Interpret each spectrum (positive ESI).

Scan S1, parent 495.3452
57.0704	11	C4H9+
71.0494	5	C4H7O+
71.0858	10	C5H11+
81.0701	9	C6H9+
85.1013	5	C6H13+
93.0701	4	C7H9+
95.0857	13	C7H11+
98.9842	5	H4O4P+
107.0856	6	C8H11+
109.1012	9	C8H13+
155.0106	18	C3H8O5P+
179.1427	5	C12H19O+
341.3053	34	C21H41O3+
495.3427	100	C25H52O7P+ precursor
Call: Probably LPA 22:0, C25H51O7P, as [M+H]+. RT = 7.1 min

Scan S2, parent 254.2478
57.0704	30	C4H9+
69.0702	45	C5H9+
81.0701	26	C6H9+
83.0857	62	C6H11+
95.0855	22	C7H11+
97.1012	46	C7H13+
100.0757	20	C5H10NO+
109.1013	20	C8H13+
121.1012	23
135.1168	26
149.1326	20
219.2109	41	C16H27+ (H2O + NH3 lost)
237.2213	35	C16H29O+ (NH3 lost)
254.2478	100	C16H32NO+ precursor
Call: Likely formula C16H31NO ([M+H]+, ion C16H32NO+). Likely class: Fatty Acyls. RT = 7.1 min

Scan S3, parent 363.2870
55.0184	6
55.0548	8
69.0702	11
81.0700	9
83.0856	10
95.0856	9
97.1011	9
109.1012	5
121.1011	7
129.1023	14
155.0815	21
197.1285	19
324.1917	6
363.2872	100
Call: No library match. No confident formula. Small ions: 155.0815 C7H11N2O2+, 129.1023 C6H13N2O+, 109.1012 C8H13+, 97.1011 C7H13+, 95.0856 C7H11+, 83.0856 C6H11+, 81.0700 C6H9+, 69.0702 C5H9+. RT = 7.1 min

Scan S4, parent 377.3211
57.0704	5	C4H9+
69.0703	9	C5H9+
81.0701	4	C6H9+
83.0857	4	C6H11+
157.1013	20	C12H13+
183.1168	5	C14H15+
195.1167	10	C15H15+
197.1324	5	C15H17+
209.1327	12	C16H17+
211.1481	7	C16H19+
223.1483	10	C17H19+
250.1716	6	C19H22+•
251.1797	6	C19H23+
377.3206	100	C28H41+ precursor
Call: Likely formula C28H44O2 ([M+H-2H2O]+, ion C28H41+). RT = 7.1 min

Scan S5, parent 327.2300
81.0701	13	C6H9+
95.0856	15	C7H11+
107.0855	9	C8H11+
109.1013	11	C8H13+
119.0856	8	C9H11+
121.1012	9
123.1168	8
133.1012	7
135.1170	7
147.1167	7
161.1325	6
203.1794	6	C15H23+
217.1951	7	C16H25+
327.2301	100	C20H32NaO2+ precursor
Call: Tentative composition C20H32NaO2+. Likely class: Prenol lipids. RT = 7.2 min

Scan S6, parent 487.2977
57.0704	36	C4H9+
95.0856	5	C7H11+
107.0856	4	C8H11+
109.1012	5	C8H13+
121.1012	4
263.0469	33	C13H12O4P+
319.1095	45	C17H20O4P+
375.1720	100	C21H28O4P+
431.2344	20	C25H36O4P+ (C4H8 lost)
Call: Tentative composition C29H44O4P+. RT = 7.2 min.
Structure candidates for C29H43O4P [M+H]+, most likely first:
CC(C)(C)c1cc2c(c(C(C)(C)C)c1)OP(=O)(O)Oc1c(cc(C(C)(C)C)cc1C(C)(C)C)C2, p=0.30
COP1(=O)Oc2c(cc(C(C)(C)C)cc2C(C)(C)C)-c2cc(C(C)(C)C)cc(C(C)(C)C)c2O1, p=0.05
CC(C)(C)c1ccc2c(C(C)(C)C)c1Cc1c(C(C)(C)C)ccc(c1C(C)(C)C)OP(=O)(O)O2, p=0.04
CC(C)(C)c1cc(C(C)(C)C)c2cc1Cc1cc(c(C(C)(C)C)cc1C(C)(C)C)OP(=O)(O)O2, p=0.04
other, p=0.57

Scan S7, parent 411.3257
57.0340	9	C3H5O+
57.0704	27	C4H9+
69.0702	21	C5H9+
71.0859	26	C5H11+
75.0443	48	C3H7O2+
81.0701	11	C6H9+
83.0857	12	C6H11+
85.1013	16	C6H13+
95.0856	12	C7H11+
107.0856	8	C8H11+
109.1012	9	C8H13+
112.9998	100
159.1168	8
411.3274	12	C28H43O2+ precursor
Call: Tentative composition C28H43O2+. RT = 7.2 min

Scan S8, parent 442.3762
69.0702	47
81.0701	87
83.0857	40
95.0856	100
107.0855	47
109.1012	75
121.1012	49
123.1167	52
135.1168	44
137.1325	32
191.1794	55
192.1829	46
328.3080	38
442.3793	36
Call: Ion formula C30H49O2+; adduct and structure open. The selected precursor is its M+1 isotope peak. RT = 7.2 min

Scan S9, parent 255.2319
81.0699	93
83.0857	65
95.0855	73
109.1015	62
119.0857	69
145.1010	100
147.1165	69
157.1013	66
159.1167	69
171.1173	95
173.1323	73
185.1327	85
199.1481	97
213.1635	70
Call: Ion formula C16H31O2+; adduct and structure open. RT = 7.3 min

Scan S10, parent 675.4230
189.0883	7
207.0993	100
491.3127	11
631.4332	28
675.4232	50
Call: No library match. Formula candidates: C40H60NaO7+, score 0.15. Mass differences fit CO2 to 631.4332. RT = 7.3 min

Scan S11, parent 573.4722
69.0702	42	C5H9+
81.0700	37	C6H9+
83.0857	40	C6H11+
95.0855	41	C7H11+
97.1012	56	C7H13+
109.1012	28	C8H13+
111.1169	32	C8H15+
121.1012	35
135.1169	42
161.1325	25
217.1952	97	C16H25+
235.2056	100	C16H27O+
253.2163	69	C16H29O2+
285.2422	50	C17H33O3+
Call: Tentative composition C33H65O7+. RT = 7.4 min

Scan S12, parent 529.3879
81.0700	25	C6H9+
95.0855	40	C7H11+
107.0855	49	C8H11+
109.1012	46	C8H13+
121.1011	28
125.0961	35	C8H13O+
147.1169	22
153.0910	100	C9H13O2+
159.1168	20
171.1016	53	C9H15O3+
175.1480	31	C13H19+
211.1326	27	C12H19O3+
215.1796	27	C16H23+
529.3871	20	C33H53O5+ precursor
Call: Tentative composition C33H53O5+. RT = 7.4 min

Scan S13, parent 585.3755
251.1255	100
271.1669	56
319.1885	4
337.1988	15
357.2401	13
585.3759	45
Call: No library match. Formula candidates: C33H54NaO7+, score 0.35. RT = 7.4 min

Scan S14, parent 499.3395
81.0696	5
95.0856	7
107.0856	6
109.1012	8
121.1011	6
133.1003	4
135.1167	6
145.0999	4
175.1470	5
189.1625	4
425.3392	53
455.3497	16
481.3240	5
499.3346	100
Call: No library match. Formula candidates: C24H52O8P+, score 0.38. Mass differences fit CO2 to 455.3497, C2H2O3 to 425.3392. Small ions: 109.1012 C8H13+, 107.0856 C8H11+, 95.0856 C7H11+, 81.0696 C6H9+. RT = 7.4 min

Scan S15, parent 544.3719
120.0420	5	C5H7NNaO+
191.0789	7	C8H12N2NaO2+
192.0630	10	C8H11NNaO3+
235.0686	5	C9H12N2NaO4+
262.2137	3	C15H29NNaO+
305.1471	5	C14H22N2NaO4+
342.2413	3	C20H33NNaO2+
348.1529	4	C15H23N3NaO5+
360.2509	21	C20H35NNaO3+
385.2831	3	C22H38N2NaO2+
431.2878	47	C23H40N2NaO4+
544.3718	100	C29H51N3NaO5+ precursor
Call: Tentative composition C29H51N3NaO5+. RT = 7.4 min

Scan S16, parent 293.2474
67.0546	50	C5H7+
69.0702	22	C5H9+
81.0700	100	C6H9+
83.0857	20	C6H11+
93.0699	17	C7H9+
95.0855	86	C7H11+
107.0856	20	C8H11+
109.1011	58	C8H13+
121.1011	20
123.1168	27
135.1168	18
151.1118	20	C10H15O+
275.2006	23
293.2474	19	C19H33O2+ precursor
Call: A weak lead: FA 18:3 methyl ester, C19H32O2, [M+H]+. RT = 7.4 min

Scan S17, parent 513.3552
57.0704	17	C4H9+
71.0858	14	C5H11+
75.0443	25	C3H7O2+
81.0701	7	C6H9+
85.1012	14	C6H13+
95.0855	9	C7H11+
98.9842	85	H4O4P+
107.0855	7	C8H11+
109.1015	7	C8H13+
121.1014	7
133.1012	5
173.0210	37	C3H10O6P+
495.3463	19	C25H52O7P+ (H2O lost)
513.3561	100	C25H54O8P+ precursor
Call: A weak lead: LPG O-19:0, C25H53O8P, [M+H]+. RT = 7.5 min

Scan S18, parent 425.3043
57.0704	31	C4H9+
69.0702	35	C5H9+
71.0858	28	C5H11+
75.0443	40	C3H7O2+
81.0700	25	C6H9+
83.0856	29	C6H11+
85.1013	20	C6H13+
93.0699	16	C7H9+
95.0855	35	C7H11+
107.0855	21	C8H11+
109.1012	32	C8H13+
112.9998	100
121.1011	22
133.1011	18
Call: Tentative composition C28H41O3+. This scan alone may not settle the call. RT = 7.5 min

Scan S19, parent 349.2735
69.0702	5	C5H9+
71.0858	4	C5H11+
81.0701	6	C6H9+
93.0699	5	C7H9+
95.0856	9	C7H11+
107.0856	5	C8H11+
109.0648	6	C7H9O+
109.1014	5	C8H13+
121.1010	4
123.0805	18	C8H11O+
179.1431	95	C12H19O+
293.2106	11	C18H29O3+ (C4H8 lost)
331.2626	7	C22H35O2+ (H2O lost)
349.2736	100	C22H37O3+ precursor
Call: [M+H]+ of C22H36O3; a weak lead is 12,15-Epoxy-13,14-dimethyleicosa-10,12,14-trienoic acid, CCCCCc1oc(C=CCCCCCCCCC(=O)O)c(C)c1C or something close to it. Likely class: Fatty Acyls. RT = 7.6 min.
Structure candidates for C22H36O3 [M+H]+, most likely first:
12,15-Epoxy-13,14-dimethyleicosa-10,12,14-trienoic acid, CCCCCc1oc(C=CCCCCCCCCC(=O)O)c(C)c1C, p=0.54
other, p=0.46

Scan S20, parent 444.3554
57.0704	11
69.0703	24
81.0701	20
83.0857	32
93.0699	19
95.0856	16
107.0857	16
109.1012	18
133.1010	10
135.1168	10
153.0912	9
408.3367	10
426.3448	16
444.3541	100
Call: Ion formula C29H47O3+; adduct and structure open. The selected precursor is its M+1 isotope peak. RT = 7.7 min

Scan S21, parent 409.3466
55.0548	33	C4H7+
59.0497	41	C3H7O+
69.0703	69	C5H9+
81.0701	50	C6H9+
83.0858	76	C6H11+
95.0857	46	C7H11+
107.0856	31	C8H11+
109.1013	30	C8H13+
123.1169	30
157.1013	28	C12H13+
187.1482	48	C14H19+
267.1748	37	C19H23O+
268.1825	100	C19H24O+•
285.1852	33
Call: Tentative composition C29H45O+. RT = 7.7 min

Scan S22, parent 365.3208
69.0703	23	C5H9+
81.0701	53	C6H9+
83.0857	16	C6H11+
93.0700	13	C7H9+
95.0857	20	C7H11+
107.0857	13	C8H11+
135.1169	19
157.1014	37	C12H13+
159.1173	14
171.1168	13	C13H15+
193.1225	50
211.1484	14	C16H19+
347.2583	55
365.3208	100	C27H41+ precursor
Call: Likely formula C27H44O2 ([M+H-2H2O]+, ion C27H41+). Likely class: Steroids and steroid derivatives. This scan alone may not settle the call. RT = 7.7 min

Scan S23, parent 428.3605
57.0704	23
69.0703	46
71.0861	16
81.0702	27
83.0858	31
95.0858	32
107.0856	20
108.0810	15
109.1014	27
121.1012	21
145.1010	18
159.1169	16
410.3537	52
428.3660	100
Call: Ion formula C29H47O2+; adduct and structure open. Likely class: Steroids and steroid derivatives. The selected precursor is its M+1 isotope peak. RT = 7.7 min

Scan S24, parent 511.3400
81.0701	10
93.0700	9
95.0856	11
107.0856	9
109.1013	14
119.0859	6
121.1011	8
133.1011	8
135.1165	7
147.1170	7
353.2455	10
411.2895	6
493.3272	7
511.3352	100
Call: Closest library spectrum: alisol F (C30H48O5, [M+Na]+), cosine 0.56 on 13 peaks; too weak to name it. Formula candidates: C30H48NaO5+, score 0.17. Small ions: 119.0859 C9H11+, 109.1013 C8H13+, 107.0856 C8H11+, 95.0856 C7H11+, 93.0700 C7H9+, 81.0701 C6H9+. RT = 7.7 min

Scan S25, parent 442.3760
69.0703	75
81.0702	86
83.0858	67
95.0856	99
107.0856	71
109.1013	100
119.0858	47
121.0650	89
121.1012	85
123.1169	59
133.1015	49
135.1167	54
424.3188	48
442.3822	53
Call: Ion formula C30H49O2+; adduct and structure open. The selected precursor is its M+1 isotope peak. RT = 7.7 min

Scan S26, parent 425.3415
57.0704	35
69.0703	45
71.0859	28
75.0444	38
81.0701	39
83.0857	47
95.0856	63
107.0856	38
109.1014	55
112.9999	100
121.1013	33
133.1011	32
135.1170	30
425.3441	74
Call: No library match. No confident formula. Small ions: 109.1014 C8H13+, 107.0856 C8H11+, 95.0856 C7H11+, 83.0857 C6H11+, 81.0701 C6H9+, 75.0444 C3H7O2+, 71.0859 C5H11+, 69.0703 C5H9+, 57.0704 C4H9+. RT = 7.7 min

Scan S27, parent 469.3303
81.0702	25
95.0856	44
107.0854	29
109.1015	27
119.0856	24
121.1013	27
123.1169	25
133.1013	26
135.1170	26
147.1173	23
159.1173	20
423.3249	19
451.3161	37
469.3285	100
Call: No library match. No confident formula. Mass differences fit CH2O2 to 423.3249. Small ions: 119.0856 C9H11+, 109.1015 C8H13+, 107.0854 C8H11+, 95.0856 C7H11+, 81.0702 C6H9+. RT = 7.7 min

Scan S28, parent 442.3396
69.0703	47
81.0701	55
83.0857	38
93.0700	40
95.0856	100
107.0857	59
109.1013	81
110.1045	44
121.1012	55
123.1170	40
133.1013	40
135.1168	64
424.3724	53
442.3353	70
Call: Tentative composition C29H45O3+. The selected precursor is its M+1 isotope peak. RT = 7.8 min

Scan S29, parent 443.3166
57.0704	47	C4H9+
69.0703	82	C5H9+
81.0702	57	C6H9+
83.0858	60	C6H11+
95.0857	79	C7H11+
97.1013	45	C7H13+
107.0857	63	C8H11+
109.1012	65	C8H13+
111.0442	100	C6H7O2+
121.1012	57
133.1013	46
135.1168	58
317.2476	55	C21H33O2+
425.3422	72
Call: Ion formula C28H43O4+; adduct and structure open. This scan alone may not settle the call. RT = 7.8 min

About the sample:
Source given for the study: environmental samples
MS platform: Q Exactive
Sample metadata: method: C18 reversed-phase, positive mode, Q Exactive DDA
Title: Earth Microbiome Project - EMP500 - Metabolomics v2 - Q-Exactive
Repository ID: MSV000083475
